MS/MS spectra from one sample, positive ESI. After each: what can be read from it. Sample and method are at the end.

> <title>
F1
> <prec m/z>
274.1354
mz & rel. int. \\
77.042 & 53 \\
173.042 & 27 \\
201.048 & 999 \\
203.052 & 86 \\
Candidate ion formulas, none certain: C15H20N3S+ (87% of fragment height). RT = 1368 s

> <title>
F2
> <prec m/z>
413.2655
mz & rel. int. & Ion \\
301.142 & 376 & C16H22NaO4+ \\
353.224 & 37 &  \\
375.214 & 153 &  \\
413.265 & 999 & C24H38NaO4+ (precursor) \\
Ion C24H38NaO4+, likely [M+Na]+ of C24H38O4; structure open. Likely class: Benzene and substituted derivatives. RT = 1368 s.
Structure candidates for C24H38O4 [M+Na]+, most likely first: 0.16 Dioctyl Phthalate, CCCCCCCCOC(=O)c1ccccc1C(=O)OCCCCCCCC; 0.13 Diisooctyl phthalate, CC(C)CCCCCOC(=O)c1ccccc1C(=O)OCCCCCC(C)C; 0.05 CCCCCCC(C)OC(=O)c1ccccc1C(=O)OC(C)CCCCCC; 0.66 none of these

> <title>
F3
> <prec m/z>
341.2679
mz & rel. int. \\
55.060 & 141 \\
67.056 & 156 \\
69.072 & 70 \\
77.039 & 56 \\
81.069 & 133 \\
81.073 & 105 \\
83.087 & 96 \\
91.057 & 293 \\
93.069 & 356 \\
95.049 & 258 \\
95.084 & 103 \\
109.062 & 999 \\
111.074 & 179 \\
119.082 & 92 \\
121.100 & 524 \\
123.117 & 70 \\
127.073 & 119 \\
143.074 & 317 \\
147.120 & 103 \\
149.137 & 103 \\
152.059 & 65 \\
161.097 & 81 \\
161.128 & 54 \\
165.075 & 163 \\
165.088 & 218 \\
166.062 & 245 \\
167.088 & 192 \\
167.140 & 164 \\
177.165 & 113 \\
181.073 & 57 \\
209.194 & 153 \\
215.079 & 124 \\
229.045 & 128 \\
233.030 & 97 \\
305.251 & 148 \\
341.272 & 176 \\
Tentative composition C20H37O4+. Much of the strong signal is not assigned to this ion. RT = 1370 s

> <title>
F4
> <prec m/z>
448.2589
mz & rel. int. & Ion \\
72.082 & 117 &  \\
91.055 & 110 & C7H7+ \\
105.034 & 762 & C7H5O+ \\
117.073 & 323 &  \\
152.108 & 999 & C9H14NO+ \\
224.106 & 789 & C15H14NO+ \\
252.101 & 273 & C16H14NO2+ \\
295.221 & 158 &  \\
342.023 & 42 &  \\
385.161 & 45 &  \\
385.181 & 203 &  \\
385.203 & 740 & C26H27NO2+• \\
403.190 & 92 &  \\
Tentative composition C27H34N3O3+. RT = 1372 s

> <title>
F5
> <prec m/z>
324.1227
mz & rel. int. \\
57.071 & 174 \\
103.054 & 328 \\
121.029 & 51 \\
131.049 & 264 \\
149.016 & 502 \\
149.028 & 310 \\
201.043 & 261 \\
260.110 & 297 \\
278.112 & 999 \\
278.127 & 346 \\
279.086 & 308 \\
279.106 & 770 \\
Tentative composition C19H18NO4+. Much of the strong signal is not assigned to this ion. RT = 1376 s

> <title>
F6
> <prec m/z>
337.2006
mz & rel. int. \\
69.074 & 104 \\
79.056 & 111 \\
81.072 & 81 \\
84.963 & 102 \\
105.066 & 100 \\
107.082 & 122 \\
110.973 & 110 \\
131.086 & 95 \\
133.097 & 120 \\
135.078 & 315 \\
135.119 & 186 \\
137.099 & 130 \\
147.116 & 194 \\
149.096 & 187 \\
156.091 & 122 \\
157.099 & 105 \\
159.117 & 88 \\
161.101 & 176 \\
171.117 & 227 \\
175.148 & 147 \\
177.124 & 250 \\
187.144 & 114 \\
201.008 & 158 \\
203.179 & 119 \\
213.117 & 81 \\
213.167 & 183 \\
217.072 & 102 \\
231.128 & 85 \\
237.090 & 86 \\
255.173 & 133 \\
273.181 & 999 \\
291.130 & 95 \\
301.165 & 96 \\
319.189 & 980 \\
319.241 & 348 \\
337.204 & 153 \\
Tentative composition C19H29O5+. RT = 1378 s

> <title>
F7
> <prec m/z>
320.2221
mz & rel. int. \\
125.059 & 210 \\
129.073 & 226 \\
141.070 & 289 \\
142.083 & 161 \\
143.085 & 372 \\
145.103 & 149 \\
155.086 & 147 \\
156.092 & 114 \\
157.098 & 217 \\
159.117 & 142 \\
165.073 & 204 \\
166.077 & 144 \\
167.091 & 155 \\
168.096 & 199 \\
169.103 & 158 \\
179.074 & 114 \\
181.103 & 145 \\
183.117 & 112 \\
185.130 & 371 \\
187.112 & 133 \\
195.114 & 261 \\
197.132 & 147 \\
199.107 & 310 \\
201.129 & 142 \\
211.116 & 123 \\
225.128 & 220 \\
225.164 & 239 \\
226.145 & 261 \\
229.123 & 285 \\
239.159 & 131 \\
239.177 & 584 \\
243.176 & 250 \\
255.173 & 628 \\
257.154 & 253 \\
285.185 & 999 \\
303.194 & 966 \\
Ion formula C19H30NO3+; adduct and structure open. RT = 1380 s

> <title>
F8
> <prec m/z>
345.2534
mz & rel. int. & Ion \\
81.067 & 45 &  \\
115.056 & 214 &  \\
158.091 & 126 &  \\
159.091 & 999 & C10H11N2+ \\
327.238 & 181 &  \\
328.084 & 421 &  \\
Tentative composition C21H33N2O2+. RT = 1380 s

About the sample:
Source given for the study: vinegar
Mass spectrometer: Agilent 5977B,  TripleTOF5600
Material: commercial vinegar
Dataset: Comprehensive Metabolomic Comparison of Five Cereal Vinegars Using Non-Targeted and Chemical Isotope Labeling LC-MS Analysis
Tags: GC-MS, LC-MS
